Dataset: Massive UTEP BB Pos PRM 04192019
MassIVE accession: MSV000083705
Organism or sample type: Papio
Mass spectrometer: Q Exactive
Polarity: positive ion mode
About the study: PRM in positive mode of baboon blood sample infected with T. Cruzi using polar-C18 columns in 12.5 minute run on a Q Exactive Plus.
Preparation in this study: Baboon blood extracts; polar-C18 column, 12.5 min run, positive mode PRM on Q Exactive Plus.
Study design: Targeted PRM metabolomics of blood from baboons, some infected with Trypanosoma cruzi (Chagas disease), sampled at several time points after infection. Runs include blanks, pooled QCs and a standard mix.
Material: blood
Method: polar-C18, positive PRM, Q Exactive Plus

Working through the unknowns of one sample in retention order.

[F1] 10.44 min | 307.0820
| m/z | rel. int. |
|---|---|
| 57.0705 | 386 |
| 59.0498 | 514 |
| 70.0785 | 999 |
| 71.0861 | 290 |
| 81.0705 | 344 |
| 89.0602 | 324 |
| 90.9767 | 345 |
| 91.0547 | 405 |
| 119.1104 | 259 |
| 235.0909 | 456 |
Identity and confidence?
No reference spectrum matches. Formula: undetermined. Low-mass fragments fit 91.0547 C7H7+, 89.0602 C4H9O2+, 81.0705 C6H9+, 71.0861 C5H11+, 59.0498 C3H7O+, 57.0705 C4H9+. Possible markers: 91.0547 (benzyl or tropylium), 89.0602 (polyethylene glycol unit).

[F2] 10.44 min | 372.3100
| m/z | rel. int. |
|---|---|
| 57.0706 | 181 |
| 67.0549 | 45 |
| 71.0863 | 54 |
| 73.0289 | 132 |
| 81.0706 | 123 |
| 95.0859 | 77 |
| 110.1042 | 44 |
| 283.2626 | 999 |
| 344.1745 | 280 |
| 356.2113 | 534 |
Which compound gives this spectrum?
Tentative composition C21H42NO4+. A better scan would help confirm this. Confidence 0.84.
Peaks:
  283.2626 = C18H35O2+ loss of C3H7NO2
  95.0859 = C7H11+
  81.0706 = C6H9+
  73.0289 = C3H5O2+
  71.0863 = C5H11+
  67.0549 = C5H7+
  57.0706 = C4H9+

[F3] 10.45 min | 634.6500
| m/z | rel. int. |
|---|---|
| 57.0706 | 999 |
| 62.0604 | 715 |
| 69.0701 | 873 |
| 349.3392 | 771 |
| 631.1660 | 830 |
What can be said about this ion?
Tentative composition C42H84NO2+. Confidence 0.71.
Peaks:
  69.0701 = C5H9+
  57.0706 = C4H9+

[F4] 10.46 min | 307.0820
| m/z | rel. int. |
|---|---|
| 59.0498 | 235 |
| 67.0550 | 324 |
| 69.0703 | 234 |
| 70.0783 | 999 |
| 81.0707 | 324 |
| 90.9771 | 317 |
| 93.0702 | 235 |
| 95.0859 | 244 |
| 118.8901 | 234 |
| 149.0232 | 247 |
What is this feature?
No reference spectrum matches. Ranked ion formulas (unconfirmed): C15H15O7+ (68% of fragment height); C16H11N4O3+ (68% of fragment height). The first would be C15H14O7 as [M+H]+. Under C15H15O7+: main product ions: 149.0232 C8H5O3+, 95.0859 C7H11+, 93.0702 C7H9+, 81.0707 C6H9+, 69.0703 C5H9+, 67.0550 C5H7+, 59.0498 C3H7O+.

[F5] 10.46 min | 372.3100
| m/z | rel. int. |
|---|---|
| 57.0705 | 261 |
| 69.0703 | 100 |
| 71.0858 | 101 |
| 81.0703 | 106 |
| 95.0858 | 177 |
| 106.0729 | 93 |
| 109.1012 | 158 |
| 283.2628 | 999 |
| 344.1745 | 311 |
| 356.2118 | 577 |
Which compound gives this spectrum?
Tentative composition C21H42NO4+. Confidence 0.63.
Peaks:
  283.2628 = C18H35O2+ loss of C3H7NO2
  109.1012 = C8H13+
  95.0858 = C7H11+
  81.0703 = C6H9+
  71.0858 = C5H11+
  69.0703 = C5H9+
  57.0705 = C4H9+

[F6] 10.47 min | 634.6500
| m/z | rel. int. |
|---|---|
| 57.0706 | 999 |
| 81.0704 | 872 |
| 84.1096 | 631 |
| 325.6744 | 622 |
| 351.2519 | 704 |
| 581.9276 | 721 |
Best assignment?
Tentative composition C42H84NO2+.

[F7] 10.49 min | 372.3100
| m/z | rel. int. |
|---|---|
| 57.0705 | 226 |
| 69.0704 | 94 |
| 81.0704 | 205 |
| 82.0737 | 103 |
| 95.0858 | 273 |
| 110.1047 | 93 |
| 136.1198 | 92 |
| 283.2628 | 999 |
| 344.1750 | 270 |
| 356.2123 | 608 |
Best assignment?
Tentative composition C21H42NO4+. Confidence 0.63.
Peaks:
  283.2628 = C18H35O2+ loss of C3H7NO2
  95.0858 = C7H11+
  81.0704 = C6H9+
  69.0704 = C5H9+
  57.0705 = C4H9+

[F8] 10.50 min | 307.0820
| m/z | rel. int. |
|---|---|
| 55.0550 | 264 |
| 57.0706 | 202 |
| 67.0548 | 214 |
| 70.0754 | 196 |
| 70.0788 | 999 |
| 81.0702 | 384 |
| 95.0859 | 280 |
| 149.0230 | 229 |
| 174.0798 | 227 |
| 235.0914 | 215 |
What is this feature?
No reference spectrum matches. Ranked ion formulas (unconfirmed): C16H11N4O3+ (74% of fragment height). Low-mass fragments fit 95.0859 C7H11+, 81.0702 C6H9+, 67.0548 C5H7+, 57.0706 C4H9+, 55.0550 C4H7+.

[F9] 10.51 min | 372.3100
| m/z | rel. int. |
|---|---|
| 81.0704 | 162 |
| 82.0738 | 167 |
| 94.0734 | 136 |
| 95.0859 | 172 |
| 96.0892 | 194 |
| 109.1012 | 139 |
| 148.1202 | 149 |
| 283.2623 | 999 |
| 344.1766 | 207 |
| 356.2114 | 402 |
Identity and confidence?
Tentative composition C21H42NO4+. A better scan would help confirm this. Confidence 0.85.
Peaks:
  283.2623 = C18H35O2+ loss of C3H7NO2
  109.1012 = C8H13+
  95.0859 = C7H11+
  81.0704 = C6H9+

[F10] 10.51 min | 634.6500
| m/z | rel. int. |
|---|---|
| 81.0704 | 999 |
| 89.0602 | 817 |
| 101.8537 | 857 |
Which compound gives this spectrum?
Likely formula C42H80O2 ([M+NH4]+, ion C42H84NO2+). Confidence 0.71.
Peaks:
  81.0704 = C6H9+
Structure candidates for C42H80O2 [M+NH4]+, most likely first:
  [(Z)-docos-13-enyl] (Z)-icos-11-enoate, CCCCCCCCC=CCCCCCCCCCCCCOC(=O)CCCCCCCCCC=CCCCCCCCC: 15%
  [(Z)-octacos-18-enyl] (Z)-tetradec-6-enoate, CCCCCCCC=CCCCCC(=O)OCCCCCCCCCCCCCCCCCC=CCCCCCCCCC: 5%
  21-methyltricosyl (9Z,12Z)-octadeca-9,12-dienoate, CCCCCC=CCC=CCCCCCCCC(=O)OCCCCCCCCCCCCCCCCCCCCC(C)CC: 5%
  [(Z)-octacos-16-enyl] (Z)-tetradec-6-enoate, CCCCCCCC=CCCCCC(=O)OCCCCCCCCCCCCCCCC=CCCCCCCCCCCC: 4%
  [(Z)-icos-11-enyl] (Z)-docos-13-enoate, CCCCCCCCC=CCCCCCCCCCCCC(=O)OCCCCCCCCCCC=CCCCCCCCC: 4%
  other: 67%

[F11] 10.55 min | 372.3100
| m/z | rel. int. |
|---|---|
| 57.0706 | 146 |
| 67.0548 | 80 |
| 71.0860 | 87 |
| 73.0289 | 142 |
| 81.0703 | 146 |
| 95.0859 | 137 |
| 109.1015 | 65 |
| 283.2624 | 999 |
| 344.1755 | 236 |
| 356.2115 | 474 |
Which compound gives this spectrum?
Tentative composition C21H42NO4+. Confidence 0.63.
Peaks:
  283.2624 = C18H35O2+ loss of C3H7NO2
  109.1015 = C8H13+
  95.0859 = C7H11+
  81.0703 = C6H9+
  73.0289 = C3H5O2+
  71.0860 = C5H11+
  67.0548 = C5H7+
  57.0706 = C4H9+

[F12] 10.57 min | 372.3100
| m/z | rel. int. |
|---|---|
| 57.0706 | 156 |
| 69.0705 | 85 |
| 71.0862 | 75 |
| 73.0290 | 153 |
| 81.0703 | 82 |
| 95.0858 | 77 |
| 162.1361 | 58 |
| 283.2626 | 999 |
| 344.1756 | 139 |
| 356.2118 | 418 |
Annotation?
Tentative composition C21H42NO4+. Confidence 0.63.
Peaks:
  283.2626 = C18H35O2+ loss of C3H7NO2
  95.0858 = C7H11+
  81.0703 = C6H9+
  73.0290 = C3H5O2+
  71.0862 = C5H11+
  69.0705 = C5H9+
  57.0706 = C4H9+

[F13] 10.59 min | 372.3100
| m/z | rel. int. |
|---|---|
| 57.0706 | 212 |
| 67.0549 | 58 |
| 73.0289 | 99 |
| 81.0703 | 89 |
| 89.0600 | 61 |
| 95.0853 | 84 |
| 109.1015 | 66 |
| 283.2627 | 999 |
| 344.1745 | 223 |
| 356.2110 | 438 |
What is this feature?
Tentative composition C21H42NO4+. A better scan would help confirm this. Confidence 0.83.
Peaks:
  283.2627 = C18H35O2+ loss of C3H7NO2
  109.1015 = C8H13+
  95.0853 = C7H11+
  81.0703 = C6H9+
  73.0289 = C3H5O2+
  67.0549 = C5H7+
  57.0706 = C4H9+

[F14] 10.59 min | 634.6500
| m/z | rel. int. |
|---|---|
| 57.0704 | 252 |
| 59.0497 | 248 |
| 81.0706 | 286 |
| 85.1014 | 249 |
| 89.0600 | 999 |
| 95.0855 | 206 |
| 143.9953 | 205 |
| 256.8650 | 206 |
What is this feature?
Tentative composition C42H84NO2+. Confidence 0.57.
Peaks:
  95.0855 = C7H11+
  85.1014 = C6H13+
  81.0706 = C6H9+
  59.0497 = C3H7O+
  57.0704 = C4H9+

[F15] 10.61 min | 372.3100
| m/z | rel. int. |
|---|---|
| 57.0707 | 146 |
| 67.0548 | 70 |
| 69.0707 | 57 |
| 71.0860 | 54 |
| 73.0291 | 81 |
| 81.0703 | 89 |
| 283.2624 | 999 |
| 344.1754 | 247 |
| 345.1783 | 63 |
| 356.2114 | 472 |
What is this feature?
Tentative composition C21H42NO4+. A better scan would help confirm this. Confidence 0.83.
Peaks:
  283.2624 = C18H35O2+ loss of C3H7NO2
  81.0703 = C6H9+
  73.0291 = C3H5O2+
  71.0860 = C5H11+
  69.0707 = C5H9+
  67.0548 = C5H7+
  57.0707 = C4H9+

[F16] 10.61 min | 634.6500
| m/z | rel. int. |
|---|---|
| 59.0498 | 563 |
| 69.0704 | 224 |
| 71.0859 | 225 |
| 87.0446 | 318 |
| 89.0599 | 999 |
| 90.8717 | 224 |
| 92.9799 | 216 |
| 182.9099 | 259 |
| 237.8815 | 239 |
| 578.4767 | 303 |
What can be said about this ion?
Tentative composition C42H84NO2+. Confidence 0.53.
Peaks:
  87.0446 = C4H7O2+
  71.0859 = C5H11+
  69.0704 = C5H9+
  59.0498 = C3H7O+

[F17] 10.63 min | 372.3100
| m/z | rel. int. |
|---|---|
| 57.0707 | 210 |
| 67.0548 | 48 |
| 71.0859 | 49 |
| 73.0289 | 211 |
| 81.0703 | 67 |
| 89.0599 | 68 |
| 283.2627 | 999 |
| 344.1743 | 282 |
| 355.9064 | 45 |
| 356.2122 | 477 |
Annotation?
Tentative composition C21H42NO4+. A better scan would help confirm this. Confidence 0.82.
Peaks:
  283.2627 = C18H35O2+ loss of C3H7NO2
  81.0703 = C6H9+
  73.0289 = C3H5O2+
  71.0859 = C5H11+
  67.0548 = C5H7+
  57.0707 = C4H9+

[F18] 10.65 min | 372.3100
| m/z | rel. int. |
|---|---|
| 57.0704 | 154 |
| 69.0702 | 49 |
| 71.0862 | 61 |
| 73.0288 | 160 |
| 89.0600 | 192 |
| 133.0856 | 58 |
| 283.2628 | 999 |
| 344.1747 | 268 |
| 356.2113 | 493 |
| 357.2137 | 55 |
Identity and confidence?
Tentative composition C21H42NO4+. A better scan would help confirm this. Confidence 0.82.
Peaks:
  283.2628 = C18H35O2+ loss of C3H7NO2
  73.0288 = C3H5O2+
  71.0862 = C5H11+
  69.0702 = C5H9+
  57.0704 = C4H9+

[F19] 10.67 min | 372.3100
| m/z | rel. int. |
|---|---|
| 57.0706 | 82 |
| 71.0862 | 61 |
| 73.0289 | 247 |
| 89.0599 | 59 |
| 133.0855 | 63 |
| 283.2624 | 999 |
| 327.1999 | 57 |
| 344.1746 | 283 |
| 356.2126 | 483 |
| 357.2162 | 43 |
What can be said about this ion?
Tentative composition C21H42NO4+. A better scan would help confirm this. Confidence 0.83.
Peaks:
  283.2624 = C18H35O2+ loss of C3H7NO2
  73.0289 = C3H5O2+
  71.0862 = C5H11+
  57.0706 = C4H9+

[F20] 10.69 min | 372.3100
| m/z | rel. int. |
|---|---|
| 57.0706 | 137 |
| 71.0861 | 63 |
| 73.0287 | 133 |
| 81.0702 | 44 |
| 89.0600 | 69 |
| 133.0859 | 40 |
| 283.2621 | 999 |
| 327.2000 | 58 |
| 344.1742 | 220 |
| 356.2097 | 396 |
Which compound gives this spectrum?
Tentative composition C21H42NO4+. A better scan would help confirm this. Confidence 0.82.
Peaks:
  283.2621 = C18H35O2+ loss of C3H7NO2
  81.0702 = C6H9+
  73.0287 = C3H5O2+
  71.0861 = C5H11+
  57.0706 = C4H9+

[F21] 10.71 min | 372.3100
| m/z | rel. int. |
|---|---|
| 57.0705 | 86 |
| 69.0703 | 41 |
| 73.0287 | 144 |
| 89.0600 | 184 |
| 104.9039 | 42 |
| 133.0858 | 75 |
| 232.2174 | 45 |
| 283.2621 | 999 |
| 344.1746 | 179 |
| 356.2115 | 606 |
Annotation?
Tentative composition C21H42NO4+. A better scan would help confirm this. Confidence 0.72.
Peaks:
  283.2621 = C18H35O2+ loss of C3H7NO2
  73.0287 = C3H5O2+
  69.0703 = C5H9+
  57.0705 = C4H9+

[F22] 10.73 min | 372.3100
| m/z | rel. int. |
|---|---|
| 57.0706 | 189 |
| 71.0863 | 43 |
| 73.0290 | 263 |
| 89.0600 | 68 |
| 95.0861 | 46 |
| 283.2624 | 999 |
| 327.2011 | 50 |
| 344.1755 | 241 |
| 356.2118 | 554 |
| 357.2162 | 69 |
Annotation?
Tentative composition C21H42NO4+. A better scan would help confirm this. Confidence 0.74.
Peaks:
  283.2624 = C18H35O2+ loss of C3H7NO2
  95.0861 = C7H11+
  73.0290 = C3H5O2+
  71.0863 = C5H11+
  57.0706 = C4H9+

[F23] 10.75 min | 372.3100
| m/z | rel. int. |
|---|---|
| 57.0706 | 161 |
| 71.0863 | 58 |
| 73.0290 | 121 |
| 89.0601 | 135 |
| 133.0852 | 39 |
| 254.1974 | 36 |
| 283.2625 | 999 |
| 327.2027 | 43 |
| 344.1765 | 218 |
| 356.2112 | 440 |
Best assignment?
Tentative composition C21H42NO4+. This spectrum alone may not be enough to confirm it. Confidence 0.67.
Peaks:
  283.2625 = C18H35O2+ loss of C3H7NO2
  73.0290 = C3H5O2+
  71.0863 = C5H11+
  57.0706 = C4H9+

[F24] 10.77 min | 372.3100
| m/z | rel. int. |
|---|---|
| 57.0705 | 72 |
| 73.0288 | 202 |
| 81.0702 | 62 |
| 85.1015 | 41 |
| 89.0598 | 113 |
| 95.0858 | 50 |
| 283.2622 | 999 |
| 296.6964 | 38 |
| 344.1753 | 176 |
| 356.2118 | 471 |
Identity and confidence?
Tentative composition C21H42NO4+. This spectrum alone may not be enough to confirm it. Confidence 0.63.
Peaks:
  283.2622 = C18H35O2+ loss of C3H7NO2
  95.0858 = C7H11+
  85.1015 = C6H13+
  81.0702 = C6H9+
  73.0288 = C3H5O2+
  57.0705 = C4H9+

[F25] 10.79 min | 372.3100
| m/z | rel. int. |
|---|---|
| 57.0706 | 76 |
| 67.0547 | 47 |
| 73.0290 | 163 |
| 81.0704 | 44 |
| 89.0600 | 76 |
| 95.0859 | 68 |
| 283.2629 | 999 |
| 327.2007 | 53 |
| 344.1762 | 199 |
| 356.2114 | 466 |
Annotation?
Tentative composition C21H42NO4+. This spectrum alone may not be enough to confirm it. Confidence 0.70.
Peaks:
  283.2629 = C18H35O2+ loss of C3H7NO2
  95.0859 = C7H11+
  81.0704 = C6H9+
  73.0290 = C3H5O2+
  67.0547 = C5H7+
  57.0706 = C4H9+

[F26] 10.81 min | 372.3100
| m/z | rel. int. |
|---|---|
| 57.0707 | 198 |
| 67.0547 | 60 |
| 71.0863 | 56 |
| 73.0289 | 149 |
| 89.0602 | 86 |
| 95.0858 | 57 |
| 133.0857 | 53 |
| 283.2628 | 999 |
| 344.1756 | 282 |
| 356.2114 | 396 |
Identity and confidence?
Tentative composition C21H42NO4+. This spectrum alone may not be enough to confirm it. Confidence 0.66.
Peaks:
  283.2628 = C18H35O2+ loss of C3H7NO2
  95.0858 = C7H11+
  73.0289 = C3H5O2+
  71.0863 = C5H11+
  67.0547 = C5H7+
  57.0707 = C4H9+

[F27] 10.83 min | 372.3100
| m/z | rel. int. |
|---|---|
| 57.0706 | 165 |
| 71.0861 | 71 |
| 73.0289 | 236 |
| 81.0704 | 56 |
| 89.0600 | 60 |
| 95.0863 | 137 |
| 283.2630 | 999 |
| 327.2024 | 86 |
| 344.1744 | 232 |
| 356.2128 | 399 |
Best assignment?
Tentative composition C21H42NO4+. This spectrum alone may not be enough to confirm it. Confidence 0.65.
Peaks:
  283.2630 = C18H35O2+ loss of C3H7NO2
  95.0863 = C7H11+
  81.0704 = C6H9+
  73.0289 = C3H5O2+
  71.0861 = C5H11+
  57.0706 = C4H9+

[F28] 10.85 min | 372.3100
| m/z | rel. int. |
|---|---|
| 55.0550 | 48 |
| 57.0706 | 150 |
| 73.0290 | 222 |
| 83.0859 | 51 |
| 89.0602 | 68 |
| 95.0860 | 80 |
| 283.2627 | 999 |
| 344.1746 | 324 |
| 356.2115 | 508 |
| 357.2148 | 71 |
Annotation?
Tentative composition C21H42NO4+. This spectrum alone may not be enough to confirm it. Confidence 0.58.
Peaks:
  283.2627 = C18H35O2+ loss of C3H7NO2
  95.0860 = C7H11+
  83.0859 = C6H11+
  73.0290 = C3H5O2+
  57.0706 = C4H9+
  55.0550 = C4H7+

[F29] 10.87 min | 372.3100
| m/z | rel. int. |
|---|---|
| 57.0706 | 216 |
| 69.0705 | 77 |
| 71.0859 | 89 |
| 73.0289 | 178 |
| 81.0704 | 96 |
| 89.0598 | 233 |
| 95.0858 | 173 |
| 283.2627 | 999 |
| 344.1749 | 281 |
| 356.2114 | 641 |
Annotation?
Tentative composition C21H42NO4+. This spectrum alone may not be enough to confirm it. Confidence 0.71.
Peaks:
  283.2627 = C18H35O2+ loss of C3H7NO2
  95.0858 = C7H11+
  81.0704 = C6H9+
  73.0289 = C3H5O2+
  71.0859 = C5H11+
  69.0705 = C5H9+
  57.0706 = C4H9+

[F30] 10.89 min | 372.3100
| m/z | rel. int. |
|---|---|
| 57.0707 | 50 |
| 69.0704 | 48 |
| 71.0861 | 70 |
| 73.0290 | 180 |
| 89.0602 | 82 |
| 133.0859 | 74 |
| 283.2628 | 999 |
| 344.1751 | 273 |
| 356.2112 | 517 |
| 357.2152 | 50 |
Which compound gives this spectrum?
Tentative composition C21H42NO4+. This spectrum alone may not be enough to confirm it. Confidence 0.60.
Peaks:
  283.2628 = C18H35O2+ loss of C3H7NO2
  73.0290 = C3H5O2+
  71.0861 = C5H11+
  69.0704 = C5H9+
  57.0707 = C4H9+
